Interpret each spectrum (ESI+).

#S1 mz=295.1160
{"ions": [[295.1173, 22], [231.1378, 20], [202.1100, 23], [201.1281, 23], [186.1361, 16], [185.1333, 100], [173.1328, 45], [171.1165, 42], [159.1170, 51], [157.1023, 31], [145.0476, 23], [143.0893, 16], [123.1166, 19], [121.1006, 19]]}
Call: Ion formula C13H20NaO6+; adduct and structure open. This ion alone may not settle the call. Much of the strong signal is not assigned to this ion. Eluted at 165 s.

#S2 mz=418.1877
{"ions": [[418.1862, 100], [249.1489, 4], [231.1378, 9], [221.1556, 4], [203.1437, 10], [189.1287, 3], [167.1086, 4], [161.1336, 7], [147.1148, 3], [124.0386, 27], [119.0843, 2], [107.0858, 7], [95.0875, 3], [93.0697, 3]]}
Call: Low-mass fragments fit 107.0858 C8H11+, 93.0697 C7H9+. Eluted at 166 s.

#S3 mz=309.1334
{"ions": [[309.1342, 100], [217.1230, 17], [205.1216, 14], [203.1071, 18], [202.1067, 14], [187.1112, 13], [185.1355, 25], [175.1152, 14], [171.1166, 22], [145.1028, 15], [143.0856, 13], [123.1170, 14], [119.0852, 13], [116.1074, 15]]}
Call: Ion formula C16H21O6+; adduct and structure open. Eluted at 167 s.

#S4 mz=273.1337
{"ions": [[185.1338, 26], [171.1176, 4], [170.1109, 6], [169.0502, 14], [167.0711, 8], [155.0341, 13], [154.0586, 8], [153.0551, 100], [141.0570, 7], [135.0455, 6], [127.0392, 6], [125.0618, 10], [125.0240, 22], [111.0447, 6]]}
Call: Ion C13H21O6+, likely [M+H]+ of C13H20O6; structure open. (p = 0.80). Eluted at 167 s.
Assigned peaks: 111.0447 = C6H7O2+ (loss of C7H14O4) | 125.0240 = C6H5O3+ (loss of C7H16O3) | 127.0392 = C6H7O3+ (loss of C7H14O3) | 153.0551 = C8H9O3+ (loss of C5H12O3) | 155.0341 = C7H7O4+ (loss of C6H14O2) | 167.0711 = C9H11O3+ (loss of C4H10O3) | 169.0502 = C8H9O4+ (loss of C5H12O2)

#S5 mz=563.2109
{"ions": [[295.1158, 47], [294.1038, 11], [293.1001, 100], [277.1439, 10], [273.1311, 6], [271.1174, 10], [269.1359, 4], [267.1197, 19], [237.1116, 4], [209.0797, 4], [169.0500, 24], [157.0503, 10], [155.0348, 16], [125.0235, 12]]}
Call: Ion formula probably C26H36NaO12+. (p = 0.55). Eluted at 174 s.
Assigned peaks: 125.0235 = C6H5O3+ | 155.0348 = C7H7O4+ | 157.0503 = C7H9O4+ | 169.0500 = C8H9O4+ | 209.0797 = C9H14NaO4+ | 271.1174 = C13H19O6+ | 273.1311 = C11H22NaO6+ | 277.1439 = C16H21O4+ | 293.1001 = C13H18NaO6+ | 295.1158 = C13H20NaO6+

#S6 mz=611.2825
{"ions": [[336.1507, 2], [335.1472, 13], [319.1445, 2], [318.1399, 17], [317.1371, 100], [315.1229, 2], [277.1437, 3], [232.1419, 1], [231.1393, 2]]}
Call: Ion formula probably C32H44NaO10+. (p = 0.81). Eluted at 175 s.
Assigned peaks: 317.1371 = C16H22NaO5+ | 335.1472 = C16H24NaO6+

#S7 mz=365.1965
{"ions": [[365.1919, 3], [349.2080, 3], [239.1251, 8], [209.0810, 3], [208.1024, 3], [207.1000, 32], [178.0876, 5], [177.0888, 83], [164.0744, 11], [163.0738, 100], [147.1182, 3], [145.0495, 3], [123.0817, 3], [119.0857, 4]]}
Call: Ion formula probably C20H29O6+. Eluted at 181 s.

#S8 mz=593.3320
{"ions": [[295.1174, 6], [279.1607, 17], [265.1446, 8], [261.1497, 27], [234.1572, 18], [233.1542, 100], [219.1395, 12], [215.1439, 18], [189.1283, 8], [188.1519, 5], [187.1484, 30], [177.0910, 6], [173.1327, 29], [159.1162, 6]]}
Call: Ion formula probably C32H49O10+. (p = 0.88). Eluted at 182 s.
Assigned peaks: 173.1327 = C13H17+ | 177.0910 = C11H13O2+ | 187.1484 = C14H19+ | 189.1283 = C13H17O+ | 215.1439 = C15H19O+ | 233.1542 = C15H21O2+ | 261.1497 = C16H21O3+ | 265.1446 = C15H21O4+ | 279.1607 = C16H23O4+ | 295.1174 = C15H19O6+

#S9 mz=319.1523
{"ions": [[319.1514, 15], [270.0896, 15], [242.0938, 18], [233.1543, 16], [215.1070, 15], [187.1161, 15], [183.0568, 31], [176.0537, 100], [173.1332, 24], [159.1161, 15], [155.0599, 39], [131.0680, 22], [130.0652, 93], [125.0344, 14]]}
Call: Low-mass fragments fit 173.1332 C13H17+, 130.0652 C9H8N+, 125.0344 C5H5N2O2+. Possible markers: 130.0652 (indole methylene). Eluted at 183 s.

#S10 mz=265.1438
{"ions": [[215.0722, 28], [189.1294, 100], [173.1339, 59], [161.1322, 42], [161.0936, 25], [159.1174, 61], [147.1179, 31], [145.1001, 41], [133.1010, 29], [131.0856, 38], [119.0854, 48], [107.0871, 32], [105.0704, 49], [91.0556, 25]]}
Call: Ion formula C15H21O4+; adduct and structure open. Eluted at 184 s.

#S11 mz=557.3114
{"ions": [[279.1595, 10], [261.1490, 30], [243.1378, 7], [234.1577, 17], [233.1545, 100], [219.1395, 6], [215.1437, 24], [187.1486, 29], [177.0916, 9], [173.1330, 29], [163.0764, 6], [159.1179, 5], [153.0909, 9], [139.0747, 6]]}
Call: Ion formula probably C32H45O8+. (p = 0.80). Eluted at 187 s.
Assigned peaks: 139.0747 = C8H11O2+ | 153.0909 = C9H13O2+ | 159.1179 = C12H15+ | 163.0764 = C10H11O2+ | 173.1330 = C13H17+ | 177.0916 = C11H13O2+ | 187.1486 = C14H19+ | 215.1437 = C15H19O+ | 233.1545 = C15H21O2+ | 243.1378 = C16H19O2+ | 261.1490 = C16H21O3+ | 279.1595 = C16H23O4+

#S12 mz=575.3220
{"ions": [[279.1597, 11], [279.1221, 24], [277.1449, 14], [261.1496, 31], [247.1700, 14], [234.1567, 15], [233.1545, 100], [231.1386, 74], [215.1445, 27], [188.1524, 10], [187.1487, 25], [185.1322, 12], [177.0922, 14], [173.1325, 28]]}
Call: Ion formula probably C32H47O9+. This ion alone may not settle the call. (p = 0.79). Eluted at 188 s.
Assigned peaks: 173.1325 = C13H17+ | 177.0922 = C11H13O2+ | 185.1322 = C14H17+ | 187.1487 = C14H19+ | 215.1445 = C15H19O+ | 231.1386 = C15H19O2+ | 233.1545 = C15H21O2+ | 247.1700 = C16H23O2+ | 261.1496 = C16H21O3+ | 277.1449 = C16H21O4+ | 279.1597 = C16H23O4+

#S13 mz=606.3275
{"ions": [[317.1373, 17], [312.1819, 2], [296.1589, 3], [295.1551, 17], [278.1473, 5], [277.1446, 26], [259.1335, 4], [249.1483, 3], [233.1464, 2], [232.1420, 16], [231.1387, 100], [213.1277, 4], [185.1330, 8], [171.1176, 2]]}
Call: Ion formula probably C32H48NO10+. This ion alone may not settle the call. (p = 0.79). Eluted at 190 s.
Assigned peaks: 185.1330 = C14H17+ | 213.1277 = C15H17O+ | 231.1387 = C15H19O2+ | 277.1446 = C16H21O4+ | 295.1551 = C16H23O5+

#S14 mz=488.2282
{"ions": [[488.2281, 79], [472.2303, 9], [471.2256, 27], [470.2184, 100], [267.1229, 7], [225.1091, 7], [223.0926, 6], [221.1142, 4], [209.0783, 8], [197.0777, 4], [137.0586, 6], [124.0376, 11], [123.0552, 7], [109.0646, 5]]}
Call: Losses from the precursor: H2O to 470.2184. Low-mass fragments fit 123.0552 C6H7N2O+. Eluted at 196 s.

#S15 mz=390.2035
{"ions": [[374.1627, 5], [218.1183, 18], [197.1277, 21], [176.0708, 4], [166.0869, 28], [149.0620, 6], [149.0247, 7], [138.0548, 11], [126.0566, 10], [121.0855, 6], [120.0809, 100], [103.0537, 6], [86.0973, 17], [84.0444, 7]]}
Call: Ion C20H28N3O5+, likely [M+H]+ of C20H27N3O5; structure open. (p = 0.79). Eluted at 198 s.
Assigned peaks: 84.0444 = C4H6NO+ | 86.0973 = C5H12N+ | 103.0537 = C8H7+ | 120.0809 = C8H10N+ | 138.0548 = C7H8NO2+ | 166.0869 = C9H12NO2+ | 176.0708 = C10H10NO2+ | 218.1183 = C13H16NO2+ (loss of C7H12N2O3)

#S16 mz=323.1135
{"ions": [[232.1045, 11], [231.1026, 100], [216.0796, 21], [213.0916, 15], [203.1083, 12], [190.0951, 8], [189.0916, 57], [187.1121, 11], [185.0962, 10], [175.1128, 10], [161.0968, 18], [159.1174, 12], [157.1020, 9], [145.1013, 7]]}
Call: Ion formula probably C16H19O7+. (p = 0.83). Eluted at 198 s.
Structure candidates for C16H18O7 [M+H]+, most likely first: Oidiolactone G, CC12CCC(O)C3(C)C(=O)OC(C13)C1OC13C2=CC(=O)OC3O (0.20) | COC12C(=O)OCC1(C)C1=CC(=O)C(C)C13CC2OC(=O)C3O (0.04) | other (0.76)
Assigned peaks: 145.1013 = C11H13+ (loss of C5H6O7) | 157.1020 = C12H13+ (loss of C4H6O7) | 159.1174 = C12H15+ (loss of C4H4O7) | 161.0968 = C11H13O+ (loss of C5H6O6) | 175.1128 = C12H15O+ (loss of C4H4O6) | 185.0962 = C13H13O+ (loss of C3H6O6) | 187.1121 = C13H15O+ (loss of C3H4O6) | 189.0916 = C12H13O2+ (loss of C4H6O5) | 213.0916 = C14H13O2+ (loss of C2H6O5) | 216.0796 = C13H12O3+• | 231.1026 = C14H15O3+ (loss of C2H4O4)

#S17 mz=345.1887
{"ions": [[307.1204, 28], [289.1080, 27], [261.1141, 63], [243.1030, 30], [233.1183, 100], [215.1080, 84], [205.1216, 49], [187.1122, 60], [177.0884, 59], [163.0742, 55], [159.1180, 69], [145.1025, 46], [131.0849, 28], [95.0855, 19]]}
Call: Ion formula probably C15H30NaO7+. This spectrum alone may not be enough to confirm it. Eluted at 201 s.

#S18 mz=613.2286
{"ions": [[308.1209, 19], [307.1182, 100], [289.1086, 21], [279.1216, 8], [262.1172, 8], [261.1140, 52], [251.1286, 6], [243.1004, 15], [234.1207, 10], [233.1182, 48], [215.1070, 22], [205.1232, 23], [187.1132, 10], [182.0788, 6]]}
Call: Ion formula probably C32H37O12+. (p = 0.58). Eluted at 204 s.
Assigned peaks: 205.1232 = C13H17O2+ | 215.1070 = C14H15O2+ | 233.1182 = C14H17O3+ | 251.1286 = C14H19O4+ | 289.1086 = C16H17O5+ | 307.1182 = C16H19O6+

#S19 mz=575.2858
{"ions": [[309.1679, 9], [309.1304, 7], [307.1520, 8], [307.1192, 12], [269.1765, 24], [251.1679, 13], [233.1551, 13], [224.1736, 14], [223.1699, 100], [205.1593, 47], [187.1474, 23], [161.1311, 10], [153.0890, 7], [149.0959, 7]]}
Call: No confident match or formula. Eluted at 204 s.

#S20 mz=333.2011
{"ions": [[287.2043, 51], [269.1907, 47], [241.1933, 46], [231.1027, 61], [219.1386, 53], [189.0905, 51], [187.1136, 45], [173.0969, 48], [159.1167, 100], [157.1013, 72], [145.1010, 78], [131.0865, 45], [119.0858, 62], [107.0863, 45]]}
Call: Low-mass fragments fit 159.1167 C12H15+, 157.1013 C12H13+, 145.1010 C11H13+, 119.0858 C9H11+, 107.0863 C8H11+. Eluted at 212 s.

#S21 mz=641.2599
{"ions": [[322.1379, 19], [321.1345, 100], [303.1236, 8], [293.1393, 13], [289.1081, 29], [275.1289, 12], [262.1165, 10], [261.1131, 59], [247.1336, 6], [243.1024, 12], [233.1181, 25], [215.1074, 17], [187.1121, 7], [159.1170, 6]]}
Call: Ion formula probably C34H41O12+. (p = 0.57). Eluted at 215 s.
Assigned peaks: 159.1170 = C12H15+ | 187.1121 = C13H15O+ | 215.1074 = C14H15O2+ | 233.1181 = C14H17O3+ | 243.1024 = C15H15O3+ | 247.1336 = C15H19O3+ | 261.1131 = C15H17O4+ | 275.1289 = C16H19O4+ | 289.1081 = C16H17O5+ | 293.1393 = C16H21O5+ | 303.1236 = C17H19O5+ | 321.1345 = C17H21O6+

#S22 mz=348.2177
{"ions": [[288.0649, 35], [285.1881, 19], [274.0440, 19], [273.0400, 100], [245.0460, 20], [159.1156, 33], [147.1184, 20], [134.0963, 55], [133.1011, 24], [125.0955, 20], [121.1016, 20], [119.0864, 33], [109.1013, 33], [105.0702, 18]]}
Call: Ion C20H30NO4+, likely [M+H]+ of C20H29NO4; structure open. Eluted at 216 s.

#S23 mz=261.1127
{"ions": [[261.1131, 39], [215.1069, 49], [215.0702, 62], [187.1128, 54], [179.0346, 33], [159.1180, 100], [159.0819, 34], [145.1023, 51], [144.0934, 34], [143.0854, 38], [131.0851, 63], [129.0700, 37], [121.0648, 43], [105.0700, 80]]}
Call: Ion C15H17O4+, likely [M+H]+ of C15H16O4; structure open. (p = 0.82). Eluted at 217 s.
Assigned peaks: 105.0700 = C8H9+ (loss of C7H8O4) | 121.0648 = C8H9O+ (loss of C7H8O3) | 129.0700 = C10H9+ (loss of C5H8O4) | 131.0851 = C10H11+ (loss of C5H6O4) | 143.0854 = C11H11+ (loss of C4H6O4) | 144.0934 = C11H12+• | 145.1023 = C11H13+ (loss of C4H4O4) | 159.1180 = C12H15+ (loss of C3H2O4) | 179.0346 = C9H7O4+ (loss of C6H10) | 187.1128 = C13H15O+ (loss of C2H2O3) | 215.0702 = C13H11O3+ (loss of C2H6O) | 215.1069 = C14H15O2+ (loss of CH2O2) | 261.1131 = C15H17O4+ precursor

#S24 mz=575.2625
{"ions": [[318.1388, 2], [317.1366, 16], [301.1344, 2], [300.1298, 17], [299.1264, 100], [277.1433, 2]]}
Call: Ion formula probably C32H40NaO8+. (p = 0.68). Eluted at 222 s.
Assigned peaks: 299.1264 = C16H20NaO4+ | 317.1366 = C16H22NaO5+

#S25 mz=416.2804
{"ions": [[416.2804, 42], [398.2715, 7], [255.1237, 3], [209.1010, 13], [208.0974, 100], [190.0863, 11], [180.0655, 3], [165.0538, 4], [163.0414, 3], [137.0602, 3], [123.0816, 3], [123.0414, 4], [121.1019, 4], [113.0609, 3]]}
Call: Ion C25H38NO4+, likely [M+H]+ of C25H37NO4; structure open. (p = 0.79). Eluted at 227 s.
Structure candidates for C25H37NO4 [M+H]+, most likely first: CC=C(C)C(O)C(C)C=C(C)CC=CC(C)=CCc1nc(OC)c(OC)c(O)c1C (0.15) | Piericidin-A1-CD, CC=C(C)C(O)C(C)C=C(C)C=CCC(C)=CCc1[nH]c(OC)c(OC)c(=O)c1C (0.08) | COc1[nH]c(CC=C(C)CC=CC(C)=CC(C)C=C(C)C(C)O)c(C)c(=O)c1OC (0.05) | other (0.72)
Assigned peaks: 121.1019 = C9H13+ | 190.0863 = C11H12NO2+ | 208.0974 = C11H14NO3+ | 416.2804 = C25H38NO4+ precursor

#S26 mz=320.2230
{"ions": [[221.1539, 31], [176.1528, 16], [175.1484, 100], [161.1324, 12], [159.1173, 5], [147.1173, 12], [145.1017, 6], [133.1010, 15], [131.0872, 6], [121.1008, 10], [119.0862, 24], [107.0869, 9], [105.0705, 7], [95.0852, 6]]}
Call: Ion formula probably C19H30NO3+. (p = 0.61). Eluted at 233 s.
Assigned peaks: 95.0852 = C7H11+ | 105.0705 = C8H9+ | 119.0862 = C9H11+ | 121.1008 = C9H13+ (loss of C10H17NO3) | 133.1010 = C10H13+ (loss of C9H17NO3) | 145.1017 = C11H13+ (loss of C8H17NO3) | 147.1173 = C11H15+ (loss of C8H15NO3) | 159.1173 = C12H15+ (loss of C7H15NO3) | 161.1324 = C12H17+ (loss of C7H13NO3) | 175.1484 = C13H19+ (loss of C6H11NO3) | 221.1539 = C14H21O2+ (loss of C5H9NO)

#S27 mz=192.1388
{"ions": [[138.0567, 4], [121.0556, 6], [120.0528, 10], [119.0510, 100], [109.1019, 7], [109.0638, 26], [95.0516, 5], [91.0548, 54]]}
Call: Ion formula probably C12H18NO+. This spectrum alone may not be enough to confirm it. Much of the strong signal is not assigned to this ion. Eluted at 236 s.

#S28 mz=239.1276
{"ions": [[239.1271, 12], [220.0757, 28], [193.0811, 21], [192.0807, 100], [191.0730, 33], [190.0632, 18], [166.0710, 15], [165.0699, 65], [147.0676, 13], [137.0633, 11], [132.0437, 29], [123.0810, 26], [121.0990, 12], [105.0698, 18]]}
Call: Low-mass fragments fit 123.0810 C8H11O+, 105.0698 C8H9+. Eluted at 240 s.

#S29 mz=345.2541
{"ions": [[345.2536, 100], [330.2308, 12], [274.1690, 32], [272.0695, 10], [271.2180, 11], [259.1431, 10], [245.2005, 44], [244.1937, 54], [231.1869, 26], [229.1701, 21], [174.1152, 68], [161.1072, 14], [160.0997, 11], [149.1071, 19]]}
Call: Ion C21H33N2O2+, likely [M+H]+ of C21H32N2O2; structure open. (p = 0.73). Eluted at 241 s.
Assigned peaks: 149.1071 = C9H13N2+ (loss of C12H20O2) | 160.0997 = C10H12N2+• | 161.1072 = C10H13N2+ (loss of C11H20O2) | 174.1152 = C11H14N2+• | 229.1701 = C15H21N2+ (loss of C6H12O2) | 231.1869 = C15H23N2+ (loss of C6H10O2) | 244.1937 = C16H24N2+• | 271.2180 = C18H27N2+ (loss of C3H6O2) | 274.1690 = C16H22N2O2+• | 330.2308 = C20H30N2O2+• | 345.2536 = C21H33N2O2+ precursor

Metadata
Organism: Paecilomyces inflatus
Instrument: impact HD
Preparation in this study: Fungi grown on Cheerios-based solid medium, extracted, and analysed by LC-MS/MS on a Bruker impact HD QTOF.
Material: fungal culture extract
Medium: Cheerios-based medium
Title: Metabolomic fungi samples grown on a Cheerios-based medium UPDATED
